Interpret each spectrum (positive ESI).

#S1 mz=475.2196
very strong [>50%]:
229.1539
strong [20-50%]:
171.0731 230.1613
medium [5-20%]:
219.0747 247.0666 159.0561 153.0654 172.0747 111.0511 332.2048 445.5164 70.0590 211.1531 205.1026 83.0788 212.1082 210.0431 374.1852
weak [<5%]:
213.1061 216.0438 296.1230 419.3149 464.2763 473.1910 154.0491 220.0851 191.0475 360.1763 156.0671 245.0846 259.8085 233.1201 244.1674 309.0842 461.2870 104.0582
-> C20H35N4O7S+; most likely C20H34N4O7S as [M+H]+. No structure assigned. This scan alone may not settle the call. Retention time: 150 s.
Peaks:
m/z 332.2048 C16H30NO6+
m/z 229.1539 C11H21N2O3+
m/z 220.0851 C14H10N3+
m/z 210.0431 C6H12NO5S+
m/z 159.0561 C9H7N2O+
m/z 156.0671 C7H10NO3+
m/z 154.0491 C7H8NO3+
m/z 153.0654 C7H9N2O2+

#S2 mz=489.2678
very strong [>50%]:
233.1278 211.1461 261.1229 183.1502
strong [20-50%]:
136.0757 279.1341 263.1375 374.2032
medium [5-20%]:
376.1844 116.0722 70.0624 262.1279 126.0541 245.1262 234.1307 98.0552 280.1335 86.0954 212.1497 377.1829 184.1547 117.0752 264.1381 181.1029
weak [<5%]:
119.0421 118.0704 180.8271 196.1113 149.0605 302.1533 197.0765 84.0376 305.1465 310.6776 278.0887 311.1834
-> Tentatively CC(C)CC(N)C(=O)N1CCCC1C(=O)NC(Cc1ccc(O)cc1)C(=O)N1CCCC1C(=O)O or a related isomer (C25H36N4O6, [M+H]+). Class: Polypeptides. Retention time: 151 s.
Possible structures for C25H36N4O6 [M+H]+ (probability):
CC(C)CC(N)C(=O)N1CCCC1C(=O)NC(Cc1ccc(O)cc1)C(=O)N1CCCC1C(=O)O, p=0.34
CCC(C)C(N)C(=O)N1CCCC1C(=O)NC(Cc1ccc(O)cc1)C(=O)N1CCCC1C(=O)O (in silico), p=0.06
something else, p=0.60
Peaks:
m/z 376.1844 C19H26N3O5+
m/z 374.2032 C20H28N3O4+
m/z 280.1335 C18H18NO2+
m/z 279.1341 C14H19N2O4+
m/z 261.1229 C14H17N2O3+
m/z 233.1278 C13H17N2O2+
m/z 196.1113 C14H14N+
m/z 183.1502 C10H19N2O+
m/z 181.1029 C14H13+
m/z 136.0757 C8H10NO+
m/z 126.0541 C6H8NO2+
m/z 116.0722 C5H10NO2+
m/z 86.0954 C5H12N+

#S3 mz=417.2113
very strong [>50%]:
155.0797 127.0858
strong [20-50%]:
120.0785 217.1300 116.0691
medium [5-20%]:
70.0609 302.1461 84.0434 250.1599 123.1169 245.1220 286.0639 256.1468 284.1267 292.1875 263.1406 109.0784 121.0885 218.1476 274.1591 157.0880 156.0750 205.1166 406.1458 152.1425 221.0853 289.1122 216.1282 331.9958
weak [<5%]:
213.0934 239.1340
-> Tentative composition C21H29N4O5+. Retention time: 151 s.
Possible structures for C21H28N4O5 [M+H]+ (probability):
NC(Cc1ccccc1)C(=O)N1CCCC1C(=O)NCC(=O)N1CCCC1C(=O)O, p=0.10
NCC(=O)N1CCCC1C(=O)NC(Cc1ccccc1)C(=O)N1CCCC1C(=O)O (in silico), p=0.05
CC=C(NC(=O)C(C)N)C(=O)NC(Cc1ccccc1)C(=O)N1CCCC1C(=O)O (in silico), p=0.03
something else, p=0.82
Peaks:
m/z 274.1591 C20H20N+
m/z 256.1468 C15H18N3O+
m/z 250.1599 C18H20N+
m/z 245.1220 C9H17N4O4+
m/z 239.1340 C7H19N4O5+
m/z 218.1476 C9H20N3O3+
m/z 217.1300 C8H17N4O3+
m/z 213.0934 C14H13O2+
m/z 205.1166 C8H17N2O4+
m/z 156.0750 C6H10N3O2+
m/z 155.0797 C7H11N2O2+
m/z 152.1425 C10H18N+
m/z 127.0858 C6H11N2O+
m/z 123.1169 C9H15+
m/z 84.0434 C4H6NO+

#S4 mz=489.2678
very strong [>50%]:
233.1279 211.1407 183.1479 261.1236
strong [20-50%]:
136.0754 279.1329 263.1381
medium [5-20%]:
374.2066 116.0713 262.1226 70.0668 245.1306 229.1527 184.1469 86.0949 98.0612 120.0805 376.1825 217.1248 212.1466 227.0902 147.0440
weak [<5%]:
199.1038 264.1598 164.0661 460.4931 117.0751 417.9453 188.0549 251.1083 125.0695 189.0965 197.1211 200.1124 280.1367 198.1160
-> Tentatively CC(C)CC(N)C(=O)N1CCCC1C(=O)NC(Cc1ccc(O)cc1)C(=O)N1CCCC1C(=O)O or a related isomer (C25H36N4O6, [M+H]+). Class: Polypeptides. Retention time: 153 s.
Possible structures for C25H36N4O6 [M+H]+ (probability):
CC(C)CC(N)C(=O)N1CCCC1C(=O)NC(Cc1ccc(O)cc1)C(=O)N1CCCC1C(=O)O, p=0.38
CCC(C)C(N)C(=O)N1CCCC1C(=O)NC(Cc1ccc(O)cc1)C(=O)N1CCCC1C(=O)O (in silico), p=0.06
something else, p=0.56
Peaks:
m/z 376.1825 C19H26N3O5+
m/z 374.2066 C20H28N3O4+
m/z 264.1598 C15H22NO3+
m/z 263.1381 C14H19N2O3+
m/z 262.1226 C18H16NO+
m/z 261.1236 C14H17N2O3+
m/z 251.1083 C17H15O2+
m/z 233.1279 C13H17N2O2+
m/z 229.1527 C11H21N2O3+
m/z 217.1248 C14H17O2+
m/z 211.1407 C6H19N4O4+
m/z 199.1038 C4H15N4O5+
m/z 188.0549 C7H10NO5+
m/z 183.1479 C10H19N2O+
m/z 164.0661 C4H10N3O4+
m/z 147.0440 C9H7O2+
m/z 136.0754 C8H10NO+
m/z 120.0805 C8H10N+
m/z 116.0713 C5H10NO2+
m/z 98.0612 C5H8NO+
m/z 86.0949 C5H12N+
m/z 70.0668 C4H8N+

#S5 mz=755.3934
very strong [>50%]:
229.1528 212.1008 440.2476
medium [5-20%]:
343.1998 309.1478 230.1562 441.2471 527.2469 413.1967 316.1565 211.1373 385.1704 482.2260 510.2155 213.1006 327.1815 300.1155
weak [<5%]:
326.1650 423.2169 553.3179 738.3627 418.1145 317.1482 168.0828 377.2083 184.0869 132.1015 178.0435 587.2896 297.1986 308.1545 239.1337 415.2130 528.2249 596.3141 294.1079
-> C33H55N8O12+; most likely C33H54N8O12 as [M+H]+. No structure assigned. Retention time: 156 s.
Peaks:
m/z 738.3627 C33H52N7O12+ (NH3 lost)
m/z 184.0869 C11H10N3+
m/z 132.1015 C6H14NO2+

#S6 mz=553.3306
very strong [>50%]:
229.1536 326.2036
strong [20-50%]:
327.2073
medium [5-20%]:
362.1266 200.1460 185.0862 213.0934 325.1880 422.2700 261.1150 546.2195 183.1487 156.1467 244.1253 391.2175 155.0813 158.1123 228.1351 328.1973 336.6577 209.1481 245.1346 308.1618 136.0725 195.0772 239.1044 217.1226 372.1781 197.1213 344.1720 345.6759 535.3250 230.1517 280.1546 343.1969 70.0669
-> Tentatively CCC(C)C(NC(=O)C(N)CC(N)=O)C(=O)N1CCCC1C(=O)N1CCCC1C(=O)NC(CC(C)C)C(=O)O or a related isomer (C26H44N6O7, [M+H]+). This scan alone may not settle the call. Retention time: 158 s.
Possible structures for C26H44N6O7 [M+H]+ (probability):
CCC(C)C(NC(=O)C(N)CC(N)=O)C(=O)N1CCCC1C(=O)N1CCCC1C(=O)NC(CC(C)C)C(=O)O, p=0.28
CCC(C)C(NC(=O)C1CCCN1C(=O)C1CCCN1C(=O)C(NC(=O)C(N)CC(N)=O)C(C)CC)C(=O)O (in silico), p=0.08
something else, p=0.64
Peaks:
m/z 535.3250 C26H43N6O6+ (H2O lost)
m/z 391.2175 C16H31N4O7+
m/z 372.1781 C16H26N3O7+
m/z 344.1720 C16H26NO7+
m/z 328.1973 C14H26N5O4+
m/z 325.1880 C15H25N4O4+
m/z 308.1618 C15H22N3O4+
m/z 244.1253 C5H18N5O6+
m/z 229.1536 C11H21N2O3+
m/z 228.1351 C10H18N3O3+
m/z 217.1226 C14H17O2+
m/z 195.0772 C9H11N2O3+
m/z 183.1487 C10H19N2O+
m/z 155.0813 C7H11N2O2+
m/z 136.0725 C3H10N3O3+
m/z 70.0669 C4H8N+

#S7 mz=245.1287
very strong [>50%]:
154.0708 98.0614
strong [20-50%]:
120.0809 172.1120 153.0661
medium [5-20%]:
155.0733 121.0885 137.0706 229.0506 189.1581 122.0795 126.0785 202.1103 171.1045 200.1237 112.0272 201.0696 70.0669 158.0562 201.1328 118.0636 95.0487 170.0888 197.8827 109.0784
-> The ion is C14H17N2O2+. Class: Carboxylic acids and derivatives. Retention time: 159 s.
Peaks:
m/z 172.1120 C12H14N+ (C2H3NO2 lost)
m/z 153.0661 C7H9N2O2+ (C7H8 lost)
m/z 137.0706 C7H9N2O+
m/z 120.0809 C8H10N+
m/z 118.0636 C8H8N+
m/z 98.0614 C5H8NO+
m/z 95.0487 C6H7O+
m/z 70.0669 C4H8N+

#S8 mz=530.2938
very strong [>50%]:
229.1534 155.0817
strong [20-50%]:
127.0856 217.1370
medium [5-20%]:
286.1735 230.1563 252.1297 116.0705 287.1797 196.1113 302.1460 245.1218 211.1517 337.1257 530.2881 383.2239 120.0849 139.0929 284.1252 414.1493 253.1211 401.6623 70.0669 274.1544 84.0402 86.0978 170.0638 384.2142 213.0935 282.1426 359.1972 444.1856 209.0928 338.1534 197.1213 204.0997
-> Tentative composition C27H40N5O6+. This scan alone may not settle the call. Retention time: 160 s.
Possible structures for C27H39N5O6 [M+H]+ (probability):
CCC(C)C(NC(=O)C1CCCN1C(=O)CNC(=O)C1CCCN1C(=O)C(N)Cc1ccccc1)C(=O)O, p=0.23
CC(C)CC(NC(=O)C1CCCN1C(=O)CNC(=O)C1CCCN1C(=O)C(N)Cc1ccccc1)C(=O)O (in silico), p=0.05
something else, p=0.72
Peaks:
m/z 444.1856 C21H26N5O6+ (C6H14 lost)
m/z 302.1460 C11H20N5O5+
m/z 287.1797 C22H23+
m/z 274.1544 C15H20N3O2+
m/z 252.1297 C7H18N5O5+
m/z 245.1218 C9H17N4O4+
m/z 229.1534 C11H21N2O3+
m/z 213.0935 C14H13O2+
m/z 209.0928 C10H13N2O3+
m/z 196.1113 C14H14N+
m/z 155.0817 C7H11N2O2+
m/z 127.0856 C6H11N2O+
m/z 116.0705 C5H10NO2+
m/z 86.0978 C5H12N+
m/z 70.0669 C4H8N+

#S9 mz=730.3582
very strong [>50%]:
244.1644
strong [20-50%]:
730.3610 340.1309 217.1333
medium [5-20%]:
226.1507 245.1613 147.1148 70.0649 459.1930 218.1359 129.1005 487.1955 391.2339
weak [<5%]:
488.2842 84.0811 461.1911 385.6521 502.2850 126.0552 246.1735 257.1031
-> C35H52N7O8S+; most likely C35H51N7O8S as [M+H]+. No structure assigned. This scan alone may not settle the call. Retention time: 164 s.
Possible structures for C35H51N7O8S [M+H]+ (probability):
CSCCC(NC(=O)C1CCC(=O)N1)C(=O)N1CCCC1C(=O)NC(Cc1ccccc1)C(=O)N1CCCC1C(=O)NC(CCCCN)C(=O)O (in silico), p=0.16
something else, p=0.84
Peaks:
m/z 730.3610 C35H52N7O8S+ (precursor)
m/z 245.1613 C10H21N4O3+
m/z 244.1644 C11H22N3O3+
m/z 226.1507 C6H20N5O4+
m/z 217.1333 C13H17N2O+
m/z 84.0811 C5H10N+
m/z 70.0649 C4H8N+

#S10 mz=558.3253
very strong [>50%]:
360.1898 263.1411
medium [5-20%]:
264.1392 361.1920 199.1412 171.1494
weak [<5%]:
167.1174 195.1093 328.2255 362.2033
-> Likely CC(C)C(N)C(=O)NC(C(=O)N1CCCC1C(=O)N1CCCC1C(=O)NC(Cc1ccccc1)C(=O)O)C(C)C or a close isomer (C29H43N5O6, [M+H]+). Class: Polypeptides. Retention time: 164 s.
Possible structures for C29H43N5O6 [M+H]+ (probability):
CC(C)C(N)C(=O)NC(C(=O)N1CCCC1C(=O)N1CCCC1C(=O)NC(Cc1ccccc1)C(=O)O)C(C)C, p=0.76
something else, p=0.24
Peaks:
m/z 264.1392 C18H18NO+
m/z 171.1494 C9H19N2O+
m/z 167.1174 C9H15N2O+

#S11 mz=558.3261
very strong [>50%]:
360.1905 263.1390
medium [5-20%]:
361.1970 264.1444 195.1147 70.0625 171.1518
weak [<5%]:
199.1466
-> Likely CC(C)C(N)C(=O)NC(C(=O)N1CCCC1C(=O)N1CCCC1C(=O)NC(Cc1ccccc1)C(=O)O)C(C)C or a close isomer (C29H43N5O6, [M+H]+). Class: Polypeptides. Retention time: 166 s.
Possible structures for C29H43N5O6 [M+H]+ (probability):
CC(C)C(N)C(=O)NC(C(=O)N1CCCC1C(=O)N1CCCC1C(=O)NC(Cc1ccccc1)C(=O)O)C(C)C, p=0.77
something else, p=0.23
Peaks:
m/z 263.1390 C14H19N2O3+
m/z 199.1466 C15H19+

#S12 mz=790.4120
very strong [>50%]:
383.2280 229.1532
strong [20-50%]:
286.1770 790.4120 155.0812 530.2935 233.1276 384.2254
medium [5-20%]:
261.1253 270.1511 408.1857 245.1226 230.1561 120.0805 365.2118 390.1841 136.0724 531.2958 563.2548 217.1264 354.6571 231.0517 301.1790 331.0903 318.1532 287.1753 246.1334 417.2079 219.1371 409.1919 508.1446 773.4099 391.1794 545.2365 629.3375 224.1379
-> Tentatively CCC(C)C(NC(=O)C1CCCN1C(=O)CNC(=O)C1CCCN1C(=O)C(Cc1ccccc1)NC(=O)C1CCCN1C(=O)C(N)Cc1ccc(O)cc1)C(=O)O or a related isomer (C41H55N7O9, [M+H]+). Retention time: 182 s.
Possible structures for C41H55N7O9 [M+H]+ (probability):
CCC(C)C(NC(=O)C1CCCN1C(=O)CNC(=O)C1CCCN1C(=O)C(Cc1ccccc1)NC(=O)C1CCCN1C(=O)C(N)Cc1ccc(O)cc1)C(=O)O, p=0.69
something else, p=0.31
Peaks:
m/z 790.4120 C41H56N7O9+ (precursor)
m/z 508.1446 C24H22N5O8+
m/z 287.1753 C17H23N2O2+
m/z 233.1276 C13H17N2O2+
m/z 229.1532 C11H21N2O3+
m/z 155.0812 C7H11N2O2+
m/z 136.0724 C3H10N3O3+
m/z 120.0805 C8H10N+

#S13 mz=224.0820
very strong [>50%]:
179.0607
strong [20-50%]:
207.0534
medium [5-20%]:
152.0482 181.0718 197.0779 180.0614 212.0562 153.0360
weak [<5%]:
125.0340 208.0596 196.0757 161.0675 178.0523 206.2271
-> [M+H]+ of C13H9N3O; best candidate, uncertain: phenazine-1-carboxamide, NC(=O)c1cccc2nc3ccccc3nc12. This scan alone may not settle the call. Retention time: 186 s.
Possible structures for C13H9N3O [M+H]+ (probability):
phenazine-1-carboxamide, NC(=O)c1cccc2nc3ccccc3nc12, p=0.55
something else, p=0.45
Peaks:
m/z 207.0534 C13H7N2O+ (NH3 lost)
m/z 179.0607 C12H7N2+ (CH3NO lost)
m/z 152.0482 C11H6N+ (C2H4N2O lost)

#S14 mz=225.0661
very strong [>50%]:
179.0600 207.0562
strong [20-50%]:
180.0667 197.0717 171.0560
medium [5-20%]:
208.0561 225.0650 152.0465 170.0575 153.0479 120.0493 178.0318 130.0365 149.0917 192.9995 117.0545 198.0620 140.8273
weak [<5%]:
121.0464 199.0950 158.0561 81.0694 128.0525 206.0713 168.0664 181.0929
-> Likely phenazine-1-carboxylic acid, O=C(O)c1cccc2nc3ccccc3nc12 (C13H8N2O2, [M+H]+). This scan alone may not settle the call. Retention time: 197 s.
Possible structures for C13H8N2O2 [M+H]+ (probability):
phenazine-1-carboxylic acid, O=C(O)c1cccc2nc3ccccc3nc12, p=0.79
something else, p=0.21
Peaks:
m/z 225.0650 C13H9N2O2+ (precursor)
m/z 207.0562 C13H7N2O+ (H2O lost)
m/z 197.0717 C12H9N2O+ (CO lost)
m/z 179.0600 C12H7N2+ (CH2O2 lost)
m/z 171.0560 C10H7N2O+ (C3H2O lost)

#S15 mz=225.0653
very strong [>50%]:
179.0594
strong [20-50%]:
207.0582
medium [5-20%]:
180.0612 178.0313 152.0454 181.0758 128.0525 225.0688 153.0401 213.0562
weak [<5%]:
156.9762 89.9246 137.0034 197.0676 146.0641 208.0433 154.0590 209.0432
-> Likely phenazine-1-carboxylic acid, O=C(O)c1cccc2nc3ccccc3nc12 (C13H8N2O2, [M+H]+). This scan alone may not settle the call. Retention time: 199 s.
Possible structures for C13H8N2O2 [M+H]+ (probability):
phenazine-1-carboxylic acid, O=C(O)c1cccc2nc3ccccc3nc12, p=0.80
something else, p=0.20
Peaks:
m/z 181.0758 C12H9N2+ (CO2 lost)
m/z 179.0594 C12H7N2+ (CH2O2 lost)

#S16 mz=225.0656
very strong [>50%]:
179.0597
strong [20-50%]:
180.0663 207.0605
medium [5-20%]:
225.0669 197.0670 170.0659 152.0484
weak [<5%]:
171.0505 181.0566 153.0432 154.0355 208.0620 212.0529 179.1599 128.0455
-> Likely phenazine-1-carboxylic acid, O=C(O)c1cccc2nc3ccccc3nc12 (C13H8N2O2, [M+H]+). Class: Diazanaphthalenes. This scan alone may not settle the call. Retention time: 218 s.
Possible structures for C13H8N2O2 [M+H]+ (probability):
phenazine-1-carboxylic acid, O=C(O)c1cccc2nc3ccccc3nc12, p=0.85
something else, p=0.15
Peaks:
m/z 225.0669 C13H9N2O2+ (precursor)
m/z 179.0597 C12H7N2+ (CH2O2 lost)
m/z 152.0484 C11H6N+ (C2H3NO2 lost)

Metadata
Organism or sample type: Pseudomonas aeruginosa
Mass spectrometer: microTOF LC
Study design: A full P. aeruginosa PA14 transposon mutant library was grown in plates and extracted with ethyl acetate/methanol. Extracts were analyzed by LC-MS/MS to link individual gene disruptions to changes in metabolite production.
Extract: ethyl acetate/methanol
Genotype: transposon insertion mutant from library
Strain: PA14
Study: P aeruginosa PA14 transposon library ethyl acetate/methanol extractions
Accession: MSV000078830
